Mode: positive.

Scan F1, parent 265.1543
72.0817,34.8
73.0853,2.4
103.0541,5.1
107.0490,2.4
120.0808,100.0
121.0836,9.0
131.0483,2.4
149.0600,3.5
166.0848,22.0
C14H21N2O3+; most likely C14H20N2O3 as [M+H]+. No structure assigned. Likely class: Carboxylic acids and derivatives. A better scan would help confirm this. Retention 2.1 min.
Peak assignments: 103.0541 C8H7+

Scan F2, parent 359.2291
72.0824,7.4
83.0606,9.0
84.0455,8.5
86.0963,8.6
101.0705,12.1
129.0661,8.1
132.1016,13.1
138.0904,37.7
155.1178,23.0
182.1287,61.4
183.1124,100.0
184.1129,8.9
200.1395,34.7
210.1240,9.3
Tentatively Gln-Val-Leu, CC(C)CC(NC(=O)C(NC(=O)C(N)CCC(N)=O)C(C)C)C(=O)O or a related isomer (C16H30N4O5, [M+H]+). Likely class: Carboxylic acids and derivatives. Retention 2.3 min.
Possible structures for C16H30N4O5 [M+H]+ (probability): 0.37 Gln-Val-Leu, CC(C)CC(NC(=O)C(NC(=O)C(N)CCC(N)=O)C(C)C)C(=O)O; 0.11 Gln-Val-Ile, CCC(C)C(NC(=O)C(NC(=O)C(N)CCC(N)=O)C(C)C)C(=O)O; 0.52 other
Peak assignments: 210.1240 C10H16N3O2+; 200.1395 C9H18N3O2+; 183.1124 C9H15N2O2+; 182.1287 C9H16N3O+; 155.1178 C8H15N2O+; 138.0904 C8H12NO+; 132.1016 C6H14NO2+; 129.0661 C5H9N2O2+; 101.0705 C4H9N2O+; 86.0963 C5H12N+; 83.0606 C4H7N2+

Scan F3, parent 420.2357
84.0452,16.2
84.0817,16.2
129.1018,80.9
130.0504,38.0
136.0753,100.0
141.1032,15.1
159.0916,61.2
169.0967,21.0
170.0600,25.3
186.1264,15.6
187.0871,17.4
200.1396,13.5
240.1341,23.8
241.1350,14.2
Fragments with one fitting formula: 169.0967 C8H13N2O2+, 159.0916 C10H11N2+, 136.0753 C8H10NO+. Possible markers: 159.0916 (tryptophan immonium), 136.0753 (tyrosine immonium). Retention 2.4 min.

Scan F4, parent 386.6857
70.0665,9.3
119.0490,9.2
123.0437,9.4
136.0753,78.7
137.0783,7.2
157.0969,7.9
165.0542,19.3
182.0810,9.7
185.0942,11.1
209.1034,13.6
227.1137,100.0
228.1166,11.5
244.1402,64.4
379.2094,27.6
Fragments with one fitting formula: 157.0969 C7H13N2O2+, 136.0753 C8H10NO+, 123.0437 C7H7O2+. Possible markers: 136.0753 (tyrosine immonium). Retention 2.5 min.

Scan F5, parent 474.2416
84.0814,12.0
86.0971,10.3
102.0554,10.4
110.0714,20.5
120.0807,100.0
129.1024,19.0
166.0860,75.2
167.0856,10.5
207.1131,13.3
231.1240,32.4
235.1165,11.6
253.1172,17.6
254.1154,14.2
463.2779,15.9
Fragments with one fitting formula: 102.0554 C4H8NO2+. Retention 2.5 min.

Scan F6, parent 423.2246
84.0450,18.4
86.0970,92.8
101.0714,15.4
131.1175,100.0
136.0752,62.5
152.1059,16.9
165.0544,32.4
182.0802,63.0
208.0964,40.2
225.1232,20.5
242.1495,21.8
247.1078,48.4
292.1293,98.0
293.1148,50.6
Tentatively Leu-Gln-Tyr, CC(C)CC(N)C(=O)NC(CCC(N)=O)C(=O)NC(Cc1ccc(O)cc1)C(=O)O or a related isomer (C20H30N4O6, [M+H]+). Likely class: Polypeptides. Retention 2.5 min.
Possible structures for C20H30N4O6 [M+H]+ (probability): 0.41 Leu-Gln-Tyr, CC(C)CC(N)C(=O)NC(CCC(N)=O)C(=O)NC(Cc1ccc(O)cc1)C(=O)O; 0.16 Ile-Gln-Tyr, CCC(C)C(N)C(=O)NC(CCC(N)=O)C(=O)NC(Cc1ccc(O)cc1)C(=O)O; 0.43 other
Peak assignments: 293.1148 C17H15N3O2+•; 292.1293 C14H18N3O4+; 247.1078 C13H15N2O3+; 242.1495 C11H20N3O3+; 225.1232 C11H17N2O3+; 208.0964 C11H14NO3+; 182.0802 C9H12NO3+; 165.0544 C9H9O3+; 152.1059 C9H14NO+; 136.0752 C8H10NO+; 131.1175 C6H15N2O+; 101.0714 C4H9N2O+; 86.0970 C5H12N+; 84.0450 C4H6NO+

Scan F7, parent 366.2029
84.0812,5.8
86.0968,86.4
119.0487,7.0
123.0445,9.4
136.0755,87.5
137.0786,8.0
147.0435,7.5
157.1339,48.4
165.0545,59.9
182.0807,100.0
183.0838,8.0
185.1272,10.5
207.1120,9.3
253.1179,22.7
C18H28N3O5+; most likely C18H27N3O5 as [M+H]+. No structure assigned. Likely class: Polypeptides. Retention 2.6 min.
Possible structures for C18H27N3O5 [M+H]+ (probability): 0.07 Ile-Ala-Tyr, CCC(C)C(N)C(=O)NC(C)C(=O)NC(Cc1ccc(O)cc1)C(=O)O; 0.06 Leu-Ala-Tyr, CC(C)CC(N)C(=O)NC(C)C(=O)NC(Cc1ccc(O)cc1)C(=O)O; 0.87 other
Peak assignments: 253.1179 C12H17N2O4+; 207.1120 C11H15N2O2+; 185.1272 C9H17N2O2+; 182.0807 C9H12NO3+; 165.0545 C9H9O3+; 157.1339 C8H17N2O+; 147.0435 C9H7O2+; 136.0755 C8H10NO+; 123.0445 C7H7O2+; 119.0487 C8H7O+; 86.0968 C5H12N+; 84.0812 C5H10N+

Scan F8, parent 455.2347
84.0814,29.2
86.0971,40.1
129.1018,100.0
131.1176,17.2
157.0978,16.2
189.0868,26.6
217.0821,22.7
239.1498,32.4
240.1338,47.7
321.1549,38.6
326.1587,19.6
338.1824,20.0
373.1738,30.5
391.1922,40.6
Fragments with one fitting formula: 131.1176 C6H15N2O+. Retention 2.6 min.

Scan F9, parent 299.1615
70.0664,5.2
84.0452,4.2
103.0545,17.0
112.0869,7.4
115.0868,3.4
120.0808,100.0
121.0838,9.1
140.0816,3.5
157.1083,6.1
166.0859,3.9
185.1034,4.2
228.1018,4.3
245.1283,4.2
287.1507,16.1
Fragments with one fitting formula: 157.1083 C6H13N4O+, 103.0545 C8H7+. Retention 2.6 min.

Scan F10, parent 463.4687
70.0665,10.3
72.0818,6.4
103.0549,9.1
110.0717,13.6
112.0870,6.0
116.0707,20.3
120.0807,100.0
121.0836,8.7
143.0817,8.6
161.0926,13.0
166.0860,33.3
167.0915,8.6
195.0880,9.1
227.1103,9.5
Fragments with one fitting formula: 116.0707 C5H10NO2+. Retention 2.7 min.

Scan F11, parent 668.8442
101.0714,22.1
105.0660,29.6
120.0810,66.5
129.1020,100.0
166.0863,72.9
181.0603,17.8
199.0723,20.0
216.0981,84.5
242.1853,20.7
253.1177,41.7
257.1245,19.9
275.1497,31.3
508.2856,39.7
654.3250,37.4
Fragments with one fitting formula: 166.0863 C9H12NO2+, 105.0660 C3H9N2O2+, 101.0714 C4H9N2O+. Retention 2.7 min.

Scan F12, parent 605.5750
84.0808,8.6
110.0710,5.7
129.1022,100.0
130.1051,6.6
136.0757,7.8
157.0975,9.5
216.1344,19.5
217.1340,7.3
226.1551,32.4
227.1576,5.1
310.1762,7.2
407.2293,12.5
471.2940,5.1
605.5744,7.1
Fragments with one fitting formula: 136.0757 C8H10NO+, 110.0710 C5H8N3+, 84.0808 C5H10N+. Retention 2.7 min.

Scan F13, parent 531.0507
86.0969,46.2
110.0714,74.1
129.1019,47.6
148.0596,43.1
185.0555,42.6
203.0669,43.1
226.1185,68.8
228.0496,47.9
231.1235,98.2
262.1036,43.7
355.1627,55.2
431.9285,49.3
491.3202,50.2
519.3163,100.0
Fragments with one fitting formula: 86.0969 C5H12N+. Possible markers: 86.0969 (leucine or isoleucine immonium). Retention 2.8 min.

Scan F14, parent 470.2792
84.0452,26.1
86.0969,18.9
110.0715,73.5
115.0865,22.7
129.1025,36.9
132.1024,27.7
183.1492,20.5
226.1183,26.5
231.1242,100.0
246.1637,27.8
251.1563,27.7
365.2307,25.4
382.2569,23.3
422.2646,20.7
Fragments with one fitting formula: 115.0865 C5H11N2O+, 86.0969 C5H12N+. Possible markers: 86.0969 (leucine or isoleucine immonium). Retention 2.8 min.

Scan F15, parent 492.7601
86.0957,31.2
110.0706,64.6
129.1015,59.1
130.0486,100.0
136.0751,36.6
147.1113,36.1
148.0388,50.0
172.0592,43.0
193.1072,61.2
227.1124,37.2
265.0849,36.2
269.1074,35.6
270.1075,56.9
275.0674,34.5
Fragments with one fitting formula: 110.0706 C5H8N3+, 86.0957 C5H12N+. Possible markers: 110.0706 (histidine immonium), 86.0957 (leucine or isoleucine immonium). Retention 3.0 min.

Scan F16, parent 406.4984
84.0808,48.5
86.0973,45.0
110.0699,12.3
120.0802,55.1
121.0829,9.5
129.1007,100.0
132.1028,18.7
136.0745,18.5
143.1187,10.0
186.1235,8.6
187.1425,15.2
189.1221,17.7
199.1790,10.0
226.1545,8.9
Fragments with one fitting formula: 84.0808 C5H10N+. Possible markers: 84.0808 (lysine or pipecolate immonium). Retention 3.0 min.

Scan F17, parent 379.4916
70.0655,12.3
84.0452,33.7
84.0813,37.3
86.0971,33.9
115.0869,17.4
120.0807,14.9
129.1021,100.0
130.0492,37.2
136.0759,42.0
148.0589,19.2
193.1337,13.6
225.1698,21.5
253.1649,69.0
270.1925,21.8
Fragments with one fitting formula: 136.0759 C8H10NO+, 130.0492 C5H8NO3+, 115.0869 C5H11N2O+, 84.0813 C5H10N+, 70.0655 C4H8N+. Possible markers: 136.0759 (tyrosine immonium), 84.0813 (lysine or pipecolate immonium). Retention 3.0 min.

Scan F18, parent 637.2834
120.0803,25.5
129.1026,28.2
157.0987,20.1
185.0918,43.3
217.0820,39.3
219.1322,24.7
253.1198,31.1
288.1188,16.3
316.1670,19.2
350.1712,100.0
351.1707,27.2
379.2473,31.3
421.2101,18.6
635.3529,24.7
C28H41N6O11+; most likely C28H40N6O11 as [M+H]+. No structure assigned. Likely class: Polypeptides. A better scan would help confirm this. Retention 3.0 min.
Peak assignments: 351.1707 C21H23N2O3+; 350.1712 C17H24N3O5+; 288.1188 C11H18N3O6+; 253.1198 C13H13N6+; 185.0918 C8H13N2O3+

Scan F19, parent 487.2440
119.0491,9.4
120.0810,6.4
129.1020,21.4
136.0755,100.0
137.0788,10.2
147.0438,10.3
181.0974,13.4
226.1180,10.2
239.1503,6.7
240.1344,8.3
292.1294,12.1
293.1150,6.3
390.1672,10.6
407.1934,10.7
Fragments with one fitting formula: 136.0755 C8H10NO+. Possible markers: 136.0755 (tyrosine immonium). Retention 3.0 min.

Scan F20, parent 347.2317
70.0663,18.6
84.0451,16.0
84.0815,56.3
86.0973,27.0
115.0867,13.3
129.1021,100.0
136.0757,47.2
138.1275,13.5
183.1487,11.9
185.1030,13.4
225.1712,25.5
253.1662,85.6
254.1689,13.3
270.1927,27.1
Fragments with one fitting formula: 138.1275 C9H16N+, 136.0757 C8H10NO+, 115.0867 C5H11N2O+. Possible markers: 136.0757 (tyrosine immonium). Retention 3.0 min.

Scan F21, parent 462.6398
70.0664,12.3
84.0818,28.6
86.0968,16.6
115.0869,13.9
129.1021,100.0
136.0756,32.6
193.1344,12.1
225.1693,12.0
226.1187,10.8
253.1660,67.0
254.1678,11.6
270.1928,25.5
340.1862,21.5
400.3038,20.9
Fragments with one fitting formula: 136.0756 C8H10NO+, 115.0869 C5H11N2O+, 86.0968 C5H12N+. Possible markers: 136.0756 (tyrosine immonium), 86.0968 (leucine or isoleucine immonium). Retention 3.0 min.

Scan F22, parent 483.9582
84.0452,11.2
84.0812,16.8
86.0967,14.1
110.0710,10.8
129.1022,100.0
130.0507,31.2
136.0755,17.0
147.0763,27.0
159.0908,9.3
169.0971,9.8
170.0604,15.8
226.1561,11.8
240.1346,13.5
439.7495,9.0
Fragments with one fitting formula: 169.0971 C8H13N2O2+, 159.0908 C10H11N2+, 147.0763 C5H11N2O3+, 136.0755 C8H10NO+, 110.0710 C5H8N3+, 86.0967 C5H12N+, 84.0812 C5H10N+. Possible markers: 136.0755 (tyrosine immonium), 84.0812 (lysine or pipecolate immonium). Retention 3.1 min.

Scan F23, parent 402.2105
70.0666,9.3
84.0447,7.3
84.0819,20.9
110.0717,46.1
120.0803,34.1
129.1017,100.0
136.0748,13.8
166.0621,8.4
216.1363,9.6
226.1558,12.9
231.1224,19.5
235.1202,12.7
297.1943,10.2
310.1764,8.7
Fragments with one fitting formula: 84.0447 C4H6NO+. Retention 3.1 min.

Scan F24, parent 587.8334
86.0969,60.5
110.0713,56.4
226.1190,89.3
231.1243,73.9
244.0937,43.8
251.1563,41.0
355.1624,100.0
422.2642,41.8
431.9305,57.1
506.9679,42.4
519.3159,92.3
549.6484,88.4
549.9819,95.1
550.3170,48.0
Fragments with one fitting formula: 86.0969 C5H12N+. Possible markers: 86.0969 (leucine or isoleucine immonium). Retention 3.1 min.

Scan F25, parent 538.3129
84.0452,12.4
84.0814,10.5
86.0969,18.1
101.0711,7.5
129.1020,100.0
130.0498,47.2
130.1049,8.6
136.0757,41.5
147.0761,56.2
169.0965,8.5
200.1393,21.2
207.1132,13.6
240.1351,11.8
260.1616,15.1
Fragments with one fitting formula: 147.0761 C5H11N2O3+, 136.0757 C8H10NO+, 130.0498 C5H8NO3+, 101.0711 C4H9N2O+, 86.0969 C5H12N+. Possible markers: 136.0757 (tyrosine immonium), 86.0969 (leucine or isoleucine immonium). Formula candidates: C27H44N3O8+, score 0.08. Retention 3.2 min.

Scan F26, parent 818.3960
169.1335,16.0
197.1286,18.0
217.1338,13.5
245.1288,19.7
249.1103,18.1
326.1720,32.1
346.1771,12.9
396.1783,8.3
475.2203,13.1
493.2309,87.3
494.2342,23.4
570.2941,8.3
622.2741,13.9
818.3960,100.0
C38H56N7O13+; most likely C38H55N7O13 as [M+H]+. No structure assigned. Retention 3.2 min.
Possible structures for C38H55N7O13 [M+H]+ (probability): 0.18 CC(C)C(NC(=O)C1CCCN1)C(=O)NC(CCC(=O)O)C(=O)N1CCCC1C(=O)NC(Cc1ccccc1)C(=O)NC(C(=O)NC(CCC(=O)O)C(=O)O)C(C)O (in silico); 0.82 other
Peak assignments: 818.3960 precursor; 622.2741 C33H40N3O9+; 346.1771 C19H20N7+; 326.1720 C16H20N7O+; 249.1103 C12H15N3O3+•; 245.1288 C14H17N2O2+; 217.1338 C13H17N2O+; 197.1286 C10H17N2O2+; 169.1335 C9H17N2O+

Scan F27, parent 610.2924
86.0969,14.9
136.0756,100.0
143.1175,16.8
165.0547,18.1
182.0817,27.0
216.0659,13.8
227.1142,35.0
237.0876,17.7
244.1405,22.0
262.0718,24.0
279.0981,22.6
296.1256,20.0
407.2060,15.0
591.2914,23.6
Fragments with one fitting formula: 143.1175 C7H15N2O+, 136.0756 C8H10NO+, 86.0969 C5H12N+. Possible markers: 136.0756 (tyrosine immonium). Retention 3.2 min.

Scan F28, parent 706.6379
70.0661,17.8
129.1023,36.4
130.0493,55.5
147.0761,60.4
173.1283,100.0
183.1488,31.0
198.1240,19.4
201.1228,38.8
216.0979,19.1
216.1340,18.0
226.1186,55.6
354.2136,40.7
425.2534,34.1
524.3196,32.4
Fragments with one fitting formula: 173.1283 C8H17N2O2+, 147.0761 C5H11N2O3+, 130.0493 C5H8NO3+. Retention 3.2 min.

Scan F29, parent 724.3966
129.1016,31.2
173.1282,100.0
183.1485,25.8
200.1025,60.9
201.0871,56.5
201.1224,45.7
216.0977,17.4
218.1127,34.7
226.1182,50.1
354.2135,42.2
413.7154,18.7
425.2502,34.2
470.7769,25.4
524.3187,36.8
Fragments with one fitting formula: 173.1282 C8H17N2O2+. Retention 3.2 min.

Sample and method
Species: Mus musculus
Instrument: impact
Method: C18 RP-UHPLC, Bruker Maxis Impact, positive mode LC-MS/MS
